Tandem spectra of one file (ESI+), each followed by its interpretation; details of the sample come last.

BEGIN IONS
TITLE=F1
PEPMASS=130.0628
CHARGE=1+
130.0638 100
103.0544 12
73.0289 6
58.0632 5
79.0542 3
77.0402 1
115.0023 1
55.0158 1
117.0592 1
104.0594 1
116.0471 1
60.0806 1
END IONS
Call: Low-mass fragments fit 79.0542 C6H7+, 73.0289 C3H5O2+. Eluted at 1.5 min.

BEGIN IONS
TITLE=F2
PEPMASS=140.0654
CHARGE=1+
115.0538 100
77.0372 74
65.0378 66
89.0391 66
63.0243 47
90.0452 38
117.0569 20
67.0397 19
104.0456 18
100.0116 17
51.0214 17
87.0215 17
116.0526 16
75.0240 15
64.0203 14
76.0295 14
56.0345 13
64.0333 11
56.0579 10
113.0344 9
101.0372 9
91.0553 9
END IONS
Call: Mass differences fit 2 H2O to 104.0456. Eluted at 1.4 min.

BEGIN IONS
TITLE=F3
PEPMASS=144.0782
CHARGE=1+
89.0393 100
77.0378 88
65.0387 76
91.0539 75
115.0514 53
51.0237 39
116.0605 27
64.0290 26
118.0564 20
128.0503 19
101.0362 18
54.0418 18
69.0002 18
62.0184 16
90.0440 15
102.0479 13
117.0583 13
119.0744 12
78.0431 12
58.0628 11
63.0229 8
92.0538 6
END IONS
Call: Ion formula probably C8H11NNa+. This ion alone may not settle the call. Estimated probability 0.76. Eluted at 1.5 min.
Peak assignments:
91.0539: C7H7+ (loss of CH4NNa)
89.0393: C7H5+ (loss of CH6NNa)
77.0378: C6H5+ (loss of C2H6NNa)
65.0387: C5H5+ (loss of C3H6NNa)
51.0237: C4H3+ (loss of C4H8NNa)

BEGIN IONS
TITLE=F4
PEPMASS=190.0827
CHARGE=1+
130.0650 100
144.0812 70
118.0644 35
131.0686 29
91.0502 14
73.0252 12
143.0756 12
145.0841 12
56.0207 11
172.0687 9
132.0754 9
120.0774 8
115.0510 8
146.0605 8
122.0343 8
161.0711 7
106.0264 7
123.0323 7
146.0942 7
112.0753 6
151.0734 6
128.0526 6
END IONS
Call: Unknown. Eluted at 1.5 min.

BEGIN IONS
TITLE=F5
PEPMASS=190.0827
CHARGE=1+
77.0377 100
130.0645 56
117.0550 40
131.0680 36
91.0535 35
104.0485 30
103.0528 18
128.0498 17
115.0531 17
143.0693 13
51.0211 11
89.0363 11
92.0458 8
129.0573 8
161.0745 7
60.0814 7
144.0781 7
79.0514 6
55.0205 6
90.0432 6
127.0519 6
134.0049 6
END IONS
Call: Low-mass fragments fit 60.0814 C3H10N+. Eluted at 1.5 min.

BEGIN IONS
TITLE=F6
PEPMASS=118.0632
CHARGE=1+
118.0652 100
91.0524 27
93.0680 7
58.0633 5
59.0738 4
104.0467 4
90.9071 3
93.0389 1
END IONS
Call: Mass differences fit HCN to 91.0524. Eluted at 1.5 min.

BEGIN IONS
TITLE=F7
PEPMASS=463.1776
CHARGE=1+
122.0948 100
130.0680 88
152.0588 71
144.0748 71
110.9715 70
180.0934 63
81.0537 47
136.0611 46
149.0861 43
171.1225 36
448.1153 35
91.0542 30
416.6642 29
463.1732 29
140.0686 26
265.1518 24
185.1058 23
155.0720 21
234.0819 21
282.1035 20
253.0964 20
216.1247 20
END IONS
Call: Low-mass fragments fit 144.0748 C5H10N3O2+, 91.0542 C7H7+. Often a marker: 91.0542 (benzyl or tropylium); isomers are possible. Eluted at 1.5 min.

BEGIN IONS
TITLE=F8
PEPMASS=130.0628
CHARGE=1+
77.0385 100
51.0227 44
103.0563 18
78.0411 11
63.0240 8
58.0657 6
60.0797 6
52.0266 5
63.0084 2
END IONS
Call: Low-mass fragments fit 77.0385 C6H5+, 58.0657 C3H8N+. Eluted at 1.4 min.

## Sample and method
Organism: Antarctic bacteria
Instrument: Agilent QTOF
Preparation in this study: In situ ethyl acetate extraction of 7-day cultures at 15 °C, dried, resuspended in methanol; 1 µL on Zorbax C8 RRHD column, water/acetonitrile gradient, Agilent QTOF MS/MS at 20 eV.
Treatment: sodium nitroprusside (SNP)
Medium: ISP2
Dataset: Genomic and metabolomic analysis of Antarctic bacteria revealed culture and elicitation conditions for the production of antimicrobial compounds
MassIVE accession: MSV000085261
